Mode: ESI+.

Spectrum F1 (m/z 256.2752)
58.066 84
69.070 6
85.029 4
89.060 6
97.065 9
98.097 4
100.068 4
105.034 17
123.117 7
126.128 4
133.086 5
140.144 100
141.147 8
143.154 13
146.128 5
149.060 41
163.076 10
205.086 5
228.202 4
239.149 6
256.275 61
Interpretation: Best ion formula, uncertain: C15H34N3+. Confidence 0.65. RT 131 s.
Peak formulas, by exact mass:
- 256.275 C15H34N3+ precursor
- 143.154 C8H19N2+
- 140.144 C9H18N+
- 126.128 C8H16N+
- 123.117 C9H15+
- 98.097 C6H12N+
- 69.070 C5H9+
- 58.066 C3H8N+

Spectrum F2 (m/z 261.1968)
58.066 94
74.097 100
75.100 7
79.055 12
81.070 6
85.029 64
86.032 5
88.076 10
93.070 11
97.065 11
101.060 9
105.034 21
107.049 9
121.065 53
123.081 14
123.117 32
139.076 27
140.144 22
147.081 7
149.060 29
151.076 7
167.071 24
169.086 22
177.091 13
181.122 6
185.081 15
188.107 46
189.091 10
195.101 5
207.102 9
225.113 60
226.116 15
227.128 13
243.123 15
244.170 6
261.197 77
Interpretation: By mass alone: 140.144 C9H18N+, 123.117 C9H15+, 123.081 C8H11O+, 121.065 C8H9O+, 107.049 C7H7O+, 97.065 C6H9O+, 93.070 C7H9+, 88.076 C4H10NO+, 81.070 C6H9+, 79.055 C6H7+, 74.097 C4H12N+. Formula: undetermined. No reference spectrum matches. RT 137 s.

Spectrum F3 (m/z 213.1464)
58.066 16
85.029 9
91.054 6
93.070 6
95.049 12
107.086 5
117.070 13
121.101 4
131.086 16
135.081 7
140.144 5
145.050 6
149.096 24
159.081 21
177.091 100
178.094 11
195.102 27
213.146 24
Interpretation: By mass alone: 140.144 C9H18N+. Formula: undetermined. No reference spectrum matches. RT 139 s.

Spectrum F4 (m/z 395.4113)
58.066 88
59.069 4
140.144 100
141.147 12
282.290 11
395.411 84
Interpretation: Likely HALS: 61260-55-7, CC1(C)CC(NCCCCCCNC2CC(C)(C)NC(C)(C)C2)CC(C)(C)N1 or a close isomer (C24H50N4, [M+H]+). Likely class: Piperidines. Confidence 0.74. RT 147 s.
Peak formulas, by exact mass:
- 395.411 C24H51N4+ precursor
- 282.290 C17H36N3+
- 140.144 C9H18N+
- 58.066 C3H8N+
Possible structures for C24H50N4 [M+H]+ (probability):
- HALS: 61260-55-7, CC1(C)CC(NCCCCCCNC2CC(C)(C)NC(C)(C)C2)CC(C)(C)N1 (0.43)
- CC1NC(C)(C)CC(NCCCCCCNC2CC(C)(C)NC(C)C2C)C1C (0.03)
- CCCCCC(N)N(C1CC(C)(C)NC(C)(C)C1)C1CC(C)(C)NC(C)(C)C1 (0.03)
- something else (0.51)

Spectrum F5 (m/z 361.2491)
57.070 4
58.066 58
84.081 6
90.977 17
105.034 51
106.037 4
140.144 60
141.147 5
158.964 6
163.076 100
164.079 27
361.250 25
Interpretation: Likely formula C21H32N2O3 ([M+H]+, ion C21H33N2O3+). Confidence 0.89. RT 150 s.
Peak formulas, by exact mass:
- 361.250 C21H33N2O3+ precursor
- 163.076 C10H11O2+
- 140.144 C9H18N+
- 105.034 C7H5O+
- 84.081 C5H10N+
- 58.066 C3H8N+
- 57.070 C4H9+

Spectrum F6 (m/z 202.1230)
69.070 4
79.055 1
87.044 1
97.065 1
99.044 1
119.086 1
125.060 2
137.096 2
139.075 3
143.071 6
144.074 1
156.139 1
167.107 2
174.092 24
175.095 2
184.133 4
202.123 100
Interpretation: Best ion formula, uncertain: C13H16NO+. Confidence 0.63. RT 158 s.
Peak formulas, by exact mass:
- 202.123 C13H16NO+ precursor
- 174.092 C11H12NO+ (loss of C2H4)
- 137.096 C9H13O+ (loss of C4H3N)
- 119.086 C9H11+ (loss of C4H5NO)
- 97.065 C6H9O+
- 79.055 C6H7+
- 69.070 C5H9+

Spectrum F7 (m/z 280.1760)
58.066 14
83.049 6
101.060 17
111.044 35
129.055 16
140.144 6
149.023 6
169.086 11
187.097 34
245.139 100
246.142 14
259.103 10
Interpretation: Tentatively bis(2-hydroxypropyl) hexanedioate, CC(O)COC(=O)CCCCC(=O)OCC(C)O or a related isomer (C12H22O6, [M+NH4]+). Likely class: Fatty Acyls. Confidence 0.51. RT 159 s.
Peak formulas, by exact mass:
- 245.139 C12H21O5+ (loss of H2O + NH3)
- 187.097 C9H15O4+ (loss of C3H11NO2)
- 169.086 C9H13O3+
- 129.055 C6H9O3+
- 111.044 C6H7O2+
- 101.060 C5H9O2+
- 83.049 C5H7O+
Possible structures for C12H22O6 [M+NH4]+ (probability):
- bis(2-hydroxypropyl) hexanedioate, CC(O)COC(=O)CCCCC(=O)OCC(C)O (0.39)
- bis(1-hydroxypropan-2-yl) hexanedioate, CC(CO)OC(=O)CCCCC(=O)OC(C)CO (0.07)
- bis(3-hydroxypropyl) hexanedioate, O=C(CCCCC(=O)OCCCO)OCCCO (0.04)
- something else (0.50)

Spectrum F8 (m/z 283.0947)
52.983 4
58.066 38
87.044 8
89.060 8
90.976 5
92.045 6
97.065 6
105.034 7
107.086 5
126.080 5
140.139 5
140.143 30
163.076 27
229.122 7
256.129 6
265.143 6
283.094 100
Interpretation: Best ion formula, uncertain: C12H20KO5+. This ion alone may not settle the call. RT 169 s.

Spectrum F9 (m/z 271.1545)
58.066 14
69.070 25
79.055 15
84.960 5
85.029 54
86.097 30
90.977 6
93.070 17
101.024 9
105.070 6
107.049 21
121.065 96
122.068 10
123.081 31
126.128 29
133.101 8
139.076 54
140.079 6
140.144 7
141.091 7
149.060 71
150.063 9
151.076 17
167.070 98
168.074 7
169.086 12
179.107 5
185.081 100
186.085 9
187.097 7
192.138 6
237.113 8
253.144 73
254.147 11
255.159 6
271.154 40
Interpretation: Mass differences fit H2O to 253.144. By mass alone: 167.070 C9H11O3+, 151.076 C9H11O2+, 141.091 C8H13O2+, 140.144 C9H18N+, 139.076 C8H11O2+, 133.101 C10H13+, 126.128 C8H16N+, 123.081 C8H11O+, 121.065 C8H9O+, 107.049 C7H7O+, 105.070 C8H9+, 101.024 C4H5O3+, 93.070 C7H9+, 86.097 C5H12N+, 85.029 C4H5O2+, 79.055 C6H7+, 69.070 C5H9+, 58.066 C3H8N+. Formula: undetermined. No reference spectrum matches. RT 171 s.

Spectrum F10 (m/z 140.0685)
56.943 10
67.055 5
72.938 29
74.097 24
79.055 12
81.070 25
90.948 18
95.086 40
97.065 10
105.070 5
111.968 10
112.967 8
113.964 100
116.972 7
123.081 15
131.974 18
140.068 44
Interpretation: Formula: undetermined. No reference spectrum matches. RT 175 s.

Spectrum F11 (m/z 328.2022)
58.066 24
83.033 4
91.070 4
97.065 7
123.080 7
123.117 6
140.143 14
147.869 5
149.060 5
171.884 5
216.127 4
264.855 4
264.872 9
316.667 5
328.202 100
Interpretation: By mass alone: 140.143 C9H18N+, 123.117 C9H15+, 123.080 C8H11O+, 97.065 C6H9O+, 58.066 C3H8N+. Formula: undetermined. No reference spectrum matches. RT 183 s.

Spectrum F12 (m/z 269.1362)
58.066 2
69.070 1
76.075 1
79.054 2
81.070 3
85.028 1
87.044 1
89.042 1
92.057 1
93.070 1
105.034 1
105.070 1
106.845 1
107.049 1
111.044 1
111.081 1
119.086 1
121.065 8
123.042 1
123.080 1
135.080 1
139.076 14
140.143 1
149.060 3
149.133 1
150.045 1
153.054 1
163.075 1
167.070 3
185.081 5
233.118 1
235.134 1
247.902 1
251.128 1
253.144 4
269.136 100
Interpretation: Likely formula C12H22O5 ([M+Na]+, ion C12H22NaO5+). This ion alone may not settle the call. Confidence 0.71. RT 197 s.
Peak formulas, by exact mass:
- 269.136 C12H22NaO5+ precursor
- 185.081 C9H13O4+ (loss of C3H9NaO)
- 167.070 C9H11O3+
- 163.075 C10H11O2+
- 149.133 C11H17+
- 149.060 C9H9O2+
- 139.076 C8H11O2+
- 135.080 C9H11O+
- 123.080 C8H11O+
- 123.042 C5H8NaO2+
- 121.065 C8H9O+
- 119.086 C9H11+
- 111.081 C7H11O+
- 111.044 C6H7O2+
- 107.049 C7H7O+
- 105.070 C8H9+
- 105.034 C7H5O+
- 93.070 C7H9+
- 87.044 C4H7O2+
- 85.028 C4H5O2+
- 81.070 C6H9+
- 79.054 C6H7+
- 69.070 C5H9+

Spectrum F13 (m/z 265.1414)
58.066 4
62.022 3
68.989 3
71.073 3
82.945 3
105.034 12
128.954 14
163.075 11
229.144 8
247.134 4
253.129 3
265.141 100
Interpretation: The ion is C13H22NaO4+. This ion alone may not settle the call. RT 217 s.

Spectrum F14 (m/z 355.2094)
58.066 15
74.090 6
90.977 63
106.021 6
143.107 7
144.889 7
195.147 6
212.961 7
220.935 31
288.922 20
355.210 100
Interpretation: By mass alone: 143.107 C8H15O2+, 58.066 C3H8N+. Formula: undetermined. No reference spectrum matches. RT 220 s.

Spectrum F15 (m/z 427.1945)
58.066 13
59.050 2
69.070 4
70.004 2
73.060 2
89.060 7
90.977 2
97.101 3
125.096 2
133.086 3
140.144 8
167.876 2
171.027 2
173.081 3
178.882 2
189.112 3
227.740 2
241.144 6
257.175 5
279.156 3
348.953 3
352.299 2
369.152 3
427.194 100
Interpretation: Likely formula C19H32O9 ([M+Na]+, ion C19H32NaO9+). This ion alone may not settle the call. Confidence 0.92. RT 222 s.
Peak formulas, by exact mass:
- 427.194 C19H32NaO9+ precursor
- 369.152 C16H26NaO8+ (loss of C3H6O)
- 279.156 C14H24NaO4+
- 257.175 C14H25O4+
- 241.144 C13H21O4+
- 189.112 C9H17O4+
- 173.081 C8H13O4+
- 171.027 C5H8NaO5+
- 133.086 C6H13O3+
- 125.096 C8H13O+
- 97.101 C7H13+
- 89.060 C4H9O2+
- 69.070 C5H9+
- 59.050 C3H7O+

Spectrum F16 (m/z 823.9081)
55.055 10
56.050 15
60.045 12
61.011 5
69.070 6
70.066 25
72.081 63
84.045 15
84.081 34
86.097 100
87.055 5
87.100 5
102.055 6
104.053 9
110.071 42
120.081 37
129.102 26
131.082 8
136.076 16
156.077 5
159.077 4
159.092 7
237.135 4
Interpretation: By mass alone: 159.092 C10H11N2+, 156.077 C6H10N3O2+, 136.076 C8H10NO+, 131.082 C5H11N2O2+, 129.102 C6H13N2O+, 120.081 C8H10N+, 110.071 C5H8N3+, 102.055 C4H8NO2+, 86.097 C5H12N+, 84.081 C5H10N+, 84.045 C4H6NO+, 72.081 C4H10N+, 70.066 C4H8N+, 69.070 C5H9+, 60.045 C2H6NO+, 56.050 C3H6N+, 55.055 C4H7+. Formula: undetermined. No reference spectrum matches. RT 226 s.

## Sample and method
Species: Mus musculus
Instrument: Q Exactive
Study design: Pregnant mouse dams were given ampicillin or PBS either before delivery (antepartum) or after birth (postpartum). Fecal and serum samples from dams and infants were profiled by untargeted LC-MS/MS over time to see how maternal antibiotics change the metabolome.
Material: serum
Method: C18 positive mode DDA Q Exactive
Project: Maternal Infant Mouse Antibiotics
